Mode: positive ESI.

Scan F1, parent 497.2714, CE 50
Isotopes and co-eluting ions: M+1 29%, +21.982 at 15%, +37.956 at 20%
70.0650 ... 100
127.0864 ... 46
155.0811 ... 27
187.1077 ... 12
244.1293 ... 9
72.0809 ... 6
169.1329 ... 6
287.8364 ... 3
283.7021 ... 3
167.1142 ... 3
[M+H]+ of C22H36N6O7; a weak lead is CC(NC(=O)C1CCCN1C(=O)CNC(=O)C(NC(=O)C1CCCN1C(=O)CN)C(C)C)C(=O)O or something close to it. Likely class: Polypeptides. (p = 0.55). Retention time: 378 s.
Peaks: 70.0650 C4H8N+; 72.0809 C4H10N+; 127.0864 C6H11N2O+; 155.0811 C7H11N2O2+; 169.1329 C9H17N2O+; 187.1077 C8H15N2O3+; 244.1293 C10H18N3O4+
Candidates for C22H36N6O7 [M+H]+, with the chance of each: CC(NC(=O)C1CCCN1C(=O)CNC(=O)C(NC(=O)C1CCCN1C(=O)CN)C(C)C)C(=O)O, p=55%; none of these, p=45%

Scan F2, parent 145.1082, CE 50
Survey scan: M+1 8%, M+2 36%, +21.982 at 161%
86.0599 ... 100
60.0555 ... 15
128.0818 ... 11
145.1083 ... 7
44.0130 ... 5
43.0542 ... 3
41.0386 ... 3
Likely 4-guanidinobutanamide, NC(=O)CCCN=C(N)N (C5H12N4O, [M+H]+). (p = 0.82). Retention time: 378 s.
Peaks: 44.0130 CH2NO+; 86.0599 C4H8NO+; 128.0818 C5H10N3O+; 145.1083 C5H13N4O+ precursor
Candidates for C5H12N4O [M+H]+, with the chance of each: 4-guanidinobutanamide, NC(=O)CCCN=C(N)N, p=82%; none of these, p=18%

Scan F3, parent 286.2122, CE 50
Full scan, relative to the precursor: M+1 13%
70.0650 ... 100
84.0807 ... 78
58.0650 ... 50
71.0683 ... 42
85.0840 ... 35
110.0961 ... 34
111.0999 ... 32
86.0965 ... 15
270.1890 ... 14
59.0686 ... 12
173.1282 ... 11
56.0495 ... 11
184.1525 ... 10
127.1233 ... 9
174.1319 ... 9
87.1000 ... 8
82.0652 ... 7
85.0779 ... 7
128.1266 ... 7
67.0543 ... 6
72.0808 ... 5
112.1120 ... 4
Ion formula probably C14H28N3O3+. Likely class: Carboxylic acids and derivatives. (p = 0.75). Retention time: 379 s.
Peaks: 56.0495 C3H6N+; 58.0650 C3H8N+; 67.0543 C5H7+; 70.0650 C4H8N+; 72.0808 C4H10N+; 82.0652 C5H8N+; 84.0807 C5H10N+; 86.0965 C5H12N+; 110.0961 C7H12N+; 112.1120 C7H14N+; 127.1233 C7H15N2+; 173.1282 C8H17N2O2+

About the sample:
Organism or sample type: Escherichia coli
MS platform: Thermo Orbitrap Exploris 240
Strain: clinical isolate
Material: culture supernatant
Treatment: untreated growth control
Time: 0 h
Dataset: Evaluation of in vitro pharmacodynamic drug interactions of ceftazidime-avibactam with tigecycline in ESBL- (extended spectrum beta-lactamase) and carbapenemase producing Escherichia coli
